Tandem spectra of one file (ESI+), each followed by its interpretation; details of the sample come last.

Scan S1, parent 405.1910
119.0860; 302 [C9H11+],
121.1014; 279 [C9H13+],
133.1015; 317 [C10H13+],
145.1014; 269 [C11H13+],
163.0754; 261 [C10H11O2+],
171.1166; 284 [C13H15+],
225.1277; 281 [C16H17O+ loss of C6H12O6],
253.1225; 261 [C17H17O2+ loss of C5H12O5],
267.1385; 280 [C18H19O2+ loss of C4H10O5],
285.1490; 267 [C18H21O3+ loss of C4H8O4],
313.1441; 259 [C19H21O4+ loss of C3H8O3],
327.1597; 397 [C20H23O4+ loss of C2H6O3],
327.1966; 257 [C21H27O3+ loss of CH2O4],
345.1707; 273 [C20H25O5+ loss of C2H4O2],
355.1546; 277 [C21H23O5+ loss of CH6O2],
373.1671; 267 [C21H25O6+ loss of CH4O],
387.1779; 398,
405.1907; 1000 [precursor]
What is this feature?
C22H29O7+; most likely C22H28O7 as [M+H]+. No structure assigned. Estimated probability 0.71. It comes off at 8.5 min.

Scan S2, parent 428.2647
83.0498; 276 [C5H7O+],
95.0497; 282 [C6H7O+],
95.0861; 168 [C7H11+],
107.0860; 138 [C8H11+],
109.0653; 236 [C7H9O+],
123.0808; 159 [C8H11O+],
125.0600; 108 [C7H9O2+],
133.1014; 111 [C10H13+],
137.0962; 134 [C9H13O+],
139.1118; 120 [C9H15O+],
157.0862; 168 [C8H13O3+],
165.0912; 1000 [C10H13O2+],
189.0912; 137 [C12H13O2+],
197.1173; 518 [C11H17O3+],
214.1443; 115 [C11H20NO3+],
301.1435; 121,
361.1645; 143,
379.1756; 154
What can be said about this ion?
C22H38NO7+; most likely C22H37NO7 as [M+H]+. No structure assigned. Estimated probability 0.86. It comes off at 8.5 min.

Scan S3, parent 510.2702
93.0705; 827 [C7H9+],
105.0704; 675 [C8H9+],
107.0861; 884 [C8H11+],
109.0648; 892 [C7H9O+],
119.0858; 682 [C9H11+],
133.1014; 954 [C10H13+],
135.0806; 865 [C9H11O+],
181.0863; 712 [C10H13O3+],
189.0915; 655 [C12H13O2+],
309.1498; 714,
383.1476; 697,
397.2018; 765 [C24H29O5+ loss of C2H11NO4],
401.1579; 660,
415.2132; 646 [C24H31O6+ loss of C2H9NO3],
443.1662; 645,
443.2104; 714,
461.1749; 1000,
475.2409; 921
Annotation?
Ion formula probably C26H40NO9+. Estimated probability 0.59. It comes off at 8.5 min.

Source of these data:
Source given for the study: environmental samples
Mass spectrometer: Q Exactive
Preparation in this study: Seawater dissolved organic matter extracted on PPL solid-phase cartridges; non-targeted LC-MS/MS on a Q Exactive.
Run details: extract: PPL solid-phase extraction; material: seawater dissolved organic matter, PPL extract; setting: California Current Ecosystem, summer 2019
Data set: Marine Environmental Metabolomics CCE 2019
